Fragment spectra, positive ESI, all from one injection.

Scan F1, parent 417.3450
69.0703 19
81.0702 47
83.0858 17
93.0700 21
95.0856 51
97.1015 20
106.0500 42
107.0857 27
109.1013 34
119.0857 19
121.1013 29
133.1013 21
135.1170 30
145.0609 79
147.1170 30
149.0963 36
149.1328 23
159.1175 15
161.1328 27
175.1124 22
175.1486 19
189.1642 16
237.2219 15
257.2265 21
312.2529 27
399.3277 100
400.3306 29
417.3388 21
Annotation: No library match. Formula: undetermined. Fragments with one fitting formula: 161.1328 C12H17+, 159.1175 C12H15+, 149.1328 C11H17+, 147.1170 C11H15+, 135.1170 C10H15+, 133.1013 C10H13+, 121.1013 C9H13+, 119.0857 C9H11+, 109.1013 C8H13+, 107.0857 C8H11+, 106.0500 C3H8NO3+, 97.1015 C7H13+, 95.0856 C7H11+, 93.0700 C7H9+, 83.0858 C6H11+, 81.0702 C6H9+, 69.0703 C5H9+. Eluted at 5.1 min.

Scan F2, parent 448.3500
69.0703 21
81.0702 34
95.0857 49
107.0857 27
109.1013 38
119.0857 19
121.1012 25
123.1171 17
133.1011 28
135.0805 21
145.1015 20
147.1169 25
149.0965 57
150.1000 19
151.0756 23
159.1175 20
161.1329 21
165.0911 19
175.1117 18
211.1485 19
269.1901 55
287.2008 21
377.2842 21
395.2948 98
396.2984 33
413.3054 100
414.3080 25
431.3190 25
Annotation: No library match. Formula: undetermined. Fragments with one fitting formula: 161.1329 C12H17+, 159.1175 C12H15+, 147.1169 C11H15+, 145.1015 C11H13+, 133.1011 C10H13+, 123.1171 C9H15+, 121.1012 C9H13+, 119.0857 C9H11+, 109.1013 C8H13+, 107.0857 C8H11+, 95.0857 C7H11+, 81.0702 C6H9+, 69.0703 C5H9+. Eluted at 5.1 min.

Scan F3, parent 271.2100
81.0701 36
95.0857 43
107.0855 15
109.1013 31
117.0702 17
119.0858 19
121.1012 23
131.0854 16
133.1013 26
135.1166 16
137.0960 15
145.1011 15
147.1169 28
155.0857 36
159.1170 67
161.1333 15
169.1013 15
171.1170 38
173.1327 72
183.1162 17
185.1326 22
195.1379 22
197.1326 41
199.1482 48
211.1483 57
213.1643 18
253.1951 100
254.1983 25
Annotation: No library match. Formula: undetermined. Fragments with one fitting formula: 109.1013 C8H13+, 95.0857 C7H11+, 81.0701 C6H9+. Eluted at 5.1 min.

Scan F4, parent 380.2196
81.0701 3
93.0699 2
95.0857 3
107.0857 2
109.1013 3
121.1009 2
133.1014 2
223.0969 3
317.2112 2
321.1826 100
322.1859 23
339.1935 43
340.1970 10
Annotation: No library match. Ranked ion formulas (unconfirmed): C17H35NO6P+ (score 0.41, explains 84%). Eluted at 5.1 min.

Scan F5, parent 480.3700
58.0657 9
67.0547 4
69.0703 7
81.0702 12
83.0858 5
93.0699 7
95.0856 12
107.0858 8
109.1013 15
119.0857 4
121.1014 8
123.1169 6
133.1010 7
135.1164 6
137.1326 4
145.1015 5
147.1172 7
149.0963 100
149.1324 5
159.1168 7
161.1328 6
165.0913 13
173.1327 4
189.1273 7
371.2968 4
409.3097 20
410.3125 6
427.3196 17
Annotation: Ion C28H50NO5+, likely [M+NH4]+ of C28H46O5; structure open. A better scan would help confirm this. (p = 0.79). Eluted at 5.1 min.
Peak formulas, by exact mass: 427.3196 C28H43O3+; 409.3097 C28H41O2+; 371.2968 C25H39O2+; 189.1273 C13H17O+; 173.1327 C13H17+; 165.0913 C10H13O2+; 161.1328 C12H17+; 159.1168 C12H15+; 149.1324 C11H17+; 149.0963 C10H13O+; 147.1172 C11H15+; 145.1015 C11H13+; 137.1326 C10H17+; 135.1164 C10H15+; 133.1010 C10H13+; 123.1169 C9H15+; 121.1014 C9H13+; 119.0857 C9H11+; 109.1013 C8H13+; 107.0858 C8H11+; 95.0856 C7H11+; 93.0699 C7H9+; 83.0858 C6H11+; 81.0702 C6H9+; 69.0703 C5H9+; 67.0547 C5H7+

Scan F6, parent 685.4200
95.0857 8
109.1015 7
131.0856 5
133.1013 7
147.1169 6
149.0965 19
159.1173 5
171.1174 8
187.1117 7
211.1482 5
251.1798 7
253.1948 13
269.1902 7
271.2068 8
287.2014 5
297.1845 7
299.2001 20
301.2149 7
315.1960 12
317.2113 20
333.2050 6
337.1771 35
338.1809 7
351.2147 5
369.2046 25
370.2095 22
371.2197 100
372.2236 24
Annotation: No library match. Formula: undetermined. Fragments with one fitting formula: 171.1174 C13H15+, 159.1173 C12H15+, 147.1169 C11H15+, 133.1013 C10H13+, 109.1015 C8H13+, 95.0857 C7H11+. Eluted at 5.1 min.

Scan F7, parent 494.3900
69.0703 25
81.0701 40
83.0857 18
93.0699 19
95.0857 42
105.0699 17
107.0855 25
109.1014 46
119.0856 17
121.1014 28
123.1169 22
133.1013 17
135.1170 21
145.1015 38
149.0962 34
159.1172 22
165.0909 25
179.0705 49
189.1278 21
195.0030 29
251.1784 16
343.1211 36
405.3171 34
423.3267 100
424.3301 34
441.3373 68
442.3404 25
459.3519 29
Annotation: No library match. Formula: undetermined. Mass differences fit H2O + NH3 to 459.3519. Fragments with one fitting formula: 159.1172 C12H15+, 145.1015 C11H13+, 135.1170 C10H15+, 133.1013 C10H13+, 123.1169 C9H15+, 121.1014 C9H13+, 119.0856 C9H11+, 109.1014 C8H13+, 107.0855 C8H11+, 105.0699 C8H9+, 95.0857 C7H11+, 93.0699 C7H9+, 83.0857 C6H11+, 81.0701 C6H9+, 69.0703 C5H9+. Eluted at 5.1 min.

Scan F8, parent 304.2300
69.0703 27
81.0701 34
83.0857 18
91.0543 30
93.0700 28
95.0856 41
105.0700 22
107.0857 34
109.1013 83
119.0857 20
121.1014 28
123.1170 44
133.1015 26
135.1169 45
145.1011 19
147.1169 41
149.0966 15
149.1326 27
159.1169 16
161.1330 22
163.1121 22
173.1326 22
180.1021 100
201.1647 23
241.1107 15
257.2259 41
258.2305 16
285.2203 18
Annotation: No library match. Formula: undetermined. Fragments with one fitting formula: 95.0856 C7H11+, 93.0700 C7H9+, 91.0543 C7H7+, 83.0857 C6H11+, 81.0701 C6H9+, 69.0703 C5H9+. Eluted at 5.1 min.

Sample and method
Organism: Rattus norvegicus
Acquired on: Q Exactive
Preparation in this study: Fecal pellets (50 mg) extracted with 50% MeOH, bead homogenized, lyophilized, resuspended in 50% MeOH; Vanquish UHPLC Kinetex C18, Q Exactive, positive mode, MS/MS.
Material: feces
Study: ONR RatStudy
Keywords: Sleep Deprivation
